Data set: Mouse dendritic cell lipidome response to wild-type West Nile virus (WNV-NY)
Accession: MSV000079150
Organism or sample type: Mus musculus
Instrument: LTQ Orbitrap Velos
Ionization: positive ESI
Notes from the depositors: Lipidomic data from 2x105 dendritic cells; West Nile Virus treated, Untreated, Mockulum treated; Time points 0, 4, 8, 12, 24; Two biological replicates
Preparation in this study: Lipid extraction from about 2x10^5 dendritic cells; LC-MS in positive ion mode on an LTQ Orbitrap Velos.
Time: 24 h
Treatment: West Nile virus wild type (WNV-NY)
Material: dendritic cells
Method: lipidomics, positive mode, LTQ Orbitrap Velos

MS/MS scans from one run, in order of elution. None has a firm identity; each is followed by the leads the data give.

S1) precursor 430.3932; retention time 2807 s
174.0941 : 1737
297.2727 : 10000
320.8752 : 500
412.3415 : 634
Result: The ion is C25H52NO4+. A better scan would help confirm this. Much of the strong signal is not assigned to this ion.

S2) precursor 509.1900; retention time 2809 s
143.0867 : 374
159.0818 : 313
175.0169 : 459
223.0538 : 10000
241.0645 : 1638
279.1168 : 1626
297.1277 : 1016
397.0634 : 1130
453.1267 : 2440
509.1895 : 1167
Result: Likely metal adduct ion. Confidence 0.66.

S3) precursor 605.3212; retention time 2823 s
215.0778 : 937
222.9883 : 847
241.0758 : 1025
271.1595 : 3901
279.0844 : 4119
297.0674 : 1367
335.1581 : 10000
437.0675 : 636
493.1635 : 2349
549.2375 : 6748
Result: The ion is C33H51O6P2+. A better scan would help confirm this.

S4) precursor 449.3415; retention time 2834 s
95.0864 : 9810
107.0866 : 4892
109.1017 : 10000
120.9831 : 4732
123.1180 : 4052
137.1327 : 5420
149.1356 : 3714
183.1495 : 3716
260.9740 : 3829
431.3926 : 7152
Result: Best ion formula, uncertain: C26H45N2O4+.

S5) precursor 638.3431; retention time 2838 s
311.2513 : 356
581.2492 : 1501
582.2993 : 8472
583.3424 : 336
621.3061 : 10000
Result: The ion is C33H54NO7P2+. Another ion of the same compound would help confirm this.

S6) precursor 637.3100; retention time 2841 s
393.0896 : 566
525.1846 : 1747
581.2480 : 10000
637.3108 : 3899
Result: Mass differences fit C4H8 to 581.2480. Candidate ion formulas, none certain: C33H49O10S+ (score 0.56, explains 100%). Top candidate: [M+H]+ of C33H48O10S. If C33H49O10S+: fragments: 581.2480 C29H41O10S+, 525.1846 C25H33O10S+, 393.0896 C15H21O10S+. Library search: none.

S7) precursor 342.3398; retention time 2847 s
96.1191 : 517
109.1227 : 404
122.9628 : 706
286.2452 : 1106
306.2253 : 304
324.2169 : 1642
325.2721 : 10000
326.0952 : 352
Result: Best ion formula, uncertain: C21H44NO2+. Much of the strong signal is not assigned to this ion.

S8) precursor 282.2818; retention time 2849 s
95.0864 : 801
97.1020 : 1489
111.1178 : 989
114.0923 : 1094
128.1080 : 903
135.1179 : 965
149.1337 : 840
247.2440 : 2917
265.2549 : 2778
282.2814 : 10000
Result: Tentatively the lipid FA 18:1 amide (C18H35NO, [M+H]+). Confidence 0.53.
Peak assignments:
- m/z 95.0864 C7H11+
- m/z 97.1020 C7H13+
- m/z 111.1178 C8H15+
- m/z 114.0923 C6H12NO+
- m/z 128.1080 C7H14NO+
- m/z 135.1179 C10H15+
- m/z 149.1337 C11H17+
- m/z 247.2440 C18H31+ (loss of H2O + NH3)
- m/z 265.2549 C18H33O+ (loss of NH3)
- m/z 282.2814 C18H36NO+ (precursor)

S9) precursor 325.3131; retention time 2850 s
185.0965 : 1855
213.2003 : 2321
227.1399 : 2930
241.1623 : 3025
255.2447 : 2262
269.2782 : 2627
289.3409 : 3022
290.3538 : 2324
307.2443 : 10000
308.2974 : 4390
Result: The ion is C21H41O2+. A better scan would help confirm this. Much of the strong signal is not assigned to this ion.

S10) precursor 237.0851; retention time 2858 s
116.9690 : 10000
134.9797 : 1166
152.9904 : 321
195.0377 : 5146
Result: Reads as calcium adduct ion (CaC8H21O3S+). Confidence 0.93.

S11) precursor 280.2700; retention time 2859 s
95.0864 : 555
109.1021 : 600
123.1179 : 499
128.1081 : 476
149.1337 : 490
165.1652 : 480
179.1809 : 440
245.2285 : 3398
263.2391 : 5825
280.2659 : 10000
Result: Formula: undetermined. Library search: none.

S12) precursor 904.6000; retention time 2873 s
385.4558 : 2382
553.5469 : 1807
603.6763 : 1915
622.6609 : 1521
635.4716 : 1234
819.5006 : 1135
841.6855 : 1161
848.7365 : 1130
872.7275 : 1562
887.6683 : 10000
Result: Best ion formula, uncertain: C47H87NO13P+. Much of the strong signal is not assigned to this ion.

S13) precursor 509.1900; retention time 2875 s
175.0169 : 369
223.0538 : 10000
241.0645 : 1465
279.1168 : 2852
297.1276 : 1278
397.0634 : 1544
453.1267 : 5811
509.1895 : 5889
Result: Likely metal adduct ion. Confidence 0.66.

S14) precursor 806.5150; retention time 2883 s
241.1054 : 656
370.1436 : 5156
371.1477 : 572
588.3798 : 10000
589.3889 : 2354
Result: Ion C48H69N3NaO6+, likely [M+Na]+ of C48H69N3O6; structure open. Likely class: Benzene and substituted derivatives. A better scan would help confirm this. Confidence 0.75.
Structure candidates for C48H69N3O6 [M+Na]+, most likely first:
- Irganox 3114, CC(C)(C)c1cc(Cn2c(=O)n(Cc3cc(C(C)(C)C)c(O)c(C(C)(C)C)c3)c(=O)n(Cc3cc(C(C)(C)C)c(O)c(C(C)(C)C)c3)c2=O)cc(C(C)(C)C)c1O, p=0.30
- other, p=0.70
Peak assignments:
- m/z 588.3798 C34H51N3NaO4+

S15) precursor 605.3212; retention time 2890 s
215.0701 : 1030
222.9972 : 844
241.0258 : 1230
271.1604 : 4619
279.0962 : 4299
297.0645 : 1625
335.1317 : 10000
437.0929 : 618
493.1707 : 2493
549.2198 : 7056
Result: The ion is C33H51O6P2+. A better scan would help confirm this.

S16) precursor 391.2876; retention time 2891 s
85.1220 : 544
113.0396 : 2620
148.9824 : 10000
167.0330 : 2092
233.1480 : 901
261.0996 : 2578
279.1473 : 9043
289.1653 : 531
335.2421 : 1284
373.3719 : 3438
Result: Ion C24H39O4+, likely [M+H]+ of C24H38O4; structure open. Much of the strong signal is not assigned to this ion.

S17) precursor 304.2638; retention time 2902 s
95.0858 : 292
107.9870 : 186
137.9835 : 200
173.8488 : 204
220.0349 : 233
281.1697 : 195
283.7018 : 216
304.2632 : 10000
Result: Best ion formula, uncertain: C18H35NNaO+. Another ion of the same compound would help confirm this.

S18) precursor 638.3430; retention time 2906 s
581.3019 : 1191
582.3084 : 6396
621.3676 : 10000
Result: The ion is C33H54NO7P2+. Another ion of the same compound would help confirm this. Much of the strong signal is not assigned to this ion.

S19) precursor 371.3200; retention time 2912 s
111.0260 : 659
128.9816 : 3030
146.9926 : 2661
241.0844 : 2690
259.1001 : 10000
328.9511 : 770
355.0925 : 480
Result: The ion is C22H43O4+. A better scan would help confirm this. Much of the strong signal is not assigned to this ion.

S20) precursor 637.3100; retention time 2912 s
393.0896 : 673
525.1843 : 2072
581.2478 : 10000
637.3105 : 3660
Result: Mass differences fit C4H8 to 581.2478. Candidate ion formulas, none certain: C27H50NaO15+ (score 0.70, explains 100%); C33H49O10S+ (score 0.27, explains 100%). Top candidate: [M+Na]+ of C27H50O15. If C27H50NaO15+: assigned ions: 581.2478 C23H42NaO15+, 525.1843 C19H34NaO15+, 393.0896 C11H21O15+. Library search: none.

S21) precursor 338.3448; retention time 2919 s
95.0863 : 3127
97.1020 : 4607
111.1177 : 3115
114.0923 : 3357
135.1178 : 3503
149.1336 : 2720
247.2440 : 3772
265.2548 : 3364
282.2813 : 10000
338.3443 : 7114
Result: Ion C22H44NO+, likely [M+H]+ of C22H43NO; structure open. Confidence 0.95.
Structure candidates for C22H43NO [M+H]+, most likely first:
- N-tert-butyloctadec-9-enamide, CCCCCCCCC=CCCCCCCCC(=O)NC(C)(C)C, p=0.12
- other, p=0.88
Peak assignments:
- m/z 95.0863 C7H11+
- m/z 97.1020 C7H13+
- m/z 111.1177 C8H15+
- m/z 114.0923 C6H12NO+
- m/z 135.1178 C10H15+
- m/z 149.1336 C11H17+
- m/z 265.2548 C18H33O+ (loss of C4H11N)
- m/z 282.2813 C18H36NO+ (loss of C4H8)
- m/z 338.3443 C22H44NO+ (precursor)

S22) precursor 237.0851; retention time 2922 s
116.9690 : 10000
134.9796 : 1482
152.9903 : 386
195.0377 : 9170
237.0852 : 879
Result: Reads as calcium adduct ion (CaC8H21O3S+). Confidence 0.93.

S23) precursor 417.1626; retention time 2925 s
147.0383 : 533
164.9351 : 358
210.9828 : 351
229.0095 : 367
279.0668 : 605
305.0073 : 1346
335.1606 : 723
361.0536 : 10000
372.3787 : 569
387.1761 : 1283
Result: The ion is C19H31O6P2+. A better scan would help confirm this. Much of the strong signal is not assigned to this ion.

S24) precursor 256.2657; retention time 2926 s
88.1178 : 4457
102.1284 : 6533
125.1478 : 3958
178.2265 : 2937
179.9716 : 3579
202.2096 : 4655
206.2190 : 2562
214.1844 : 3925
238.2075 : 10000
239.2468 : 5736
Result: Low-mass fragments fit 102.1284 C6H16N+. Formula: undetermined. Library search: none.

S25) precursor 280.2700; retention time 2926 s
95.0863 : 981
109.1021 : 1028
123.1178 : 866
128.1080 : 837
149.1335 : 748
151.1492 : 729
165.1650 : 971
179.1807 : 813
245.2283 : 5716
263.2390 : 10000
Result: Formula: undetermined. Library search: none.

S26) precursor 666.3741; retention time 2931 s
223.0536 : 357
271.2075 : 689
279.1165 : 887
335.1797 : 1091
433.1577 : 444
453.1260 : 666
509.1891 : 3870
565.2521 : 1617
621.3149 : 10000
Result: Mass differences fit C2H7N to 621.3149. Candidate ion formulas, none certain: C35H58NO7P2+ (score 0.45, explains 100%). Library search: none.

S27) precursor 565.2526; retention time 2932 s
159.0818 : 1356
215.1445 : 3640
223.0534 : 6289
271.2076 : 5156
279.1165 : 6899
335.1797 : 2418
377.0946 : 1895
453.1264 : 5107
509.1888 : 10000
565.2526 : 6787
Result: Best ion formula, uncertain: C29H43O7P2+. Confidence 0.58.
Peak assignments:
- m/z 159.0818 C11H11O+
- m/z 215.1445 C15H19O+
- m/z 223.0534 C11H12O3P+
- m/z 271.2076 C19H27O+
- m/z 279.1165 C15H20O3P+
- m/z 335.1797 C19H28O3P+
- m/z 377.0946 C15H23O7P2+
- m/z 453.1264 C21H27O7P2+
- m/z 509.1888 C25H35O7P2+ (loss of C4H8)
- m/z 565.2526 C29H43O7P2+ (precursor)

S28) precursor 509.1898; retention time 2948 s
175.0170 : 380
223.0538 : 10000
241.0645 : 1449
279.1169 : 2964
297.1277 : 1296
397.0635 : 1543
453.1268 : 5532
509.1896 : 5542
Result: Likely metal adduct ion. Confidence 0.66.

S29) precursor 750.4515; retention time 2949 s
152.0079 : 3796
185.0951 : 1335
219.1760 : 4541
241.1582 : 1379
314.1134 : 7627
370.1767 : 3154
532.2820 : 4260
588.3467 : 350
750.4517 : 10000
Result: Ion C44H61N3NaO6+, likely [M+Na]+ of C44H61N3O6; structure open. Confidence 0.85.
Structure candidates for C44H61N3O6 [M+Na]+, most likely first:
- CC(C)(C)c1cc(Cn2c(=O)n(Cc3cc(C(C)(C)C)c(O)c(C(C)(C)C)c3)c(=O)n(Cc3cc(C(C)(C)C)c(O)c(C(C)(C)C)c3)c2=O)ccc1O, p=0.24
- CCCCc1cc(O)ccc1Cn1c(=O)n(Cc2cc(CCCC)c(O)c(CCCC)c2)c(=O)n(Cc2cc(CCCC)c(O)c(CCCC)c2)c1=O, p=0.03
- other, p=0.73
Peak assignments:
- m/z 152.0079 C3H3N3NaO3+
- m/z 185.0951 C11H14NaO+
- m/z 219.1760 C15H23O+
- m/z 241.1582 C15H22NaO+
- m/z 314.1134 C14H17N3NaO4+
- m/z 370.1767 C18H25N3NaO4+
- m/z 532.2820 C29H39N3NaO5+
- m/z 750.4517 C44H61N3NaO6+ (precursor)

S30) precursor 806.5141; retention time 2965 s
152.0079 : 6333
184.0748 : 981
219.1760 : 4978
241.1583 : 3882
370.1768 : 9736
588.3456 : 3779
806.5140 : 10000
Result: [M+Na]+ of C48H69N3O6; a weak lead is CC(C)Cc1cc(Cn2c(=O)n(Cc3cc(CC(C)C)c(O)c(C(C)(C)C)c3)c(=O)n(Cc3cc(CC(C)C)c(O)c(C(C)(C)C)c3)c2=O)cc(C(C)(C)C)c1O or something close to it. Confidence 0.51.
Structure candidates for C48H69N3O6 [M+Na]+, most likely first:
- Irganox 3114, CC(C)(C)c1cc(Cn2c(=O)n(Cc3cc(C(C)(C)C)c(O)c(C(C)(C)C)c3)c(=O)n(Cc3cc(C(C)(C)C)c(O)c(C(C)(C)C)c3)c2=O)cc(C(C)(C)C)c1O, p=0.30
- CC(C)Cc1cc(Cn2c(=O)n(Cc3cc(CC(C)C)c(O)c(C(C)(C)C)c3)c(=O)n(Cc3cc(CC(C)C)c(O)c(C(C)(C)C)c3)c2=O)cc(C(C)(C)C)c1O, p=0.03
- other, p=0.67
Peak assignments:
- m/z 152.0079 C3H3N3NaO3+
- m/z 184.0748 C10H11NNaO+
- m/z 219.1760 C15H23O+
- m/z 241.1583 C15H22NaO+
- m/z 370.1768 C18H25N3NaO4+
- m/z 588.3456 C33H47N3NaO5+
- m/z 806.5140 C48H69N3NaO6+ (precursor)

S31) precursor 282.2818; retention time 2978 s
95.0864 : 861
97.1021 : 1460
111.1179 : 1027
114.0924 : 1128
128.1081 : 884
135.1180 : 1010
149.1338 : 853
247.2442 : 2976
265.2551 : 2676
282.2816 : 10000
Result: Tentatively the lipid FA 18:1 amide (C18H35NO, [M+H]+). Confidence 0.53.
Peak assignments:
- m/z 95.0864 C7H11+
- m/z 97.1021 C7H13+
- m/z 111.1179 C8H15+
- m/z 114.0924 C6H12NO+
- m/z 128.1081 C7H14NO+
- m/z 135.1180 C10H15+
- m/z 149.1338 C11H17+
- m/z 247.2442 C18H31+ (loss of H2O + NH3)
- m/z 265.2551 C18H33O+ (loss of NH3)
- m/z 282.2816 C18H36NO+ (precursor)

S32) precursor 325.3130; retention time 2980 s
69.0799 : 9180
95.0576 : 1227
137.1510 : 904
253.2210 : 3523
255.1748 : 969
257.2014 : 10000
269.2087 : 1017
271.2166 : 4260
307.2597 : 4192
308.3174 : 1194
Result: The ion is C21H41O2+. A better scan would help confirm this. Much of the strong signal is not assigned to this ion.

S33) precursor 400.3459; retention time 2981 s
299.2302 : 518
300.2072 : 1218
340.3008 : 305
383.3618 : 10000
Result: Best ion formula, uncertain: C23H46NO4+. Much of the strong signal is not assigned to this ion.

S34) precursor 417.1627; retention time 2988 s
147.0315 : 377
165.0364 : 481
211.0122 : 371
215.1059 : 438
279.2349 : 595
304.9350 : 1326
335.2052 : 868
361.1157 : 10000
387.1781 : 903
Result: The ion is C19H31O6P2+. A better scan would help confirm this. Much of the strong signal is not assigned to this ion.
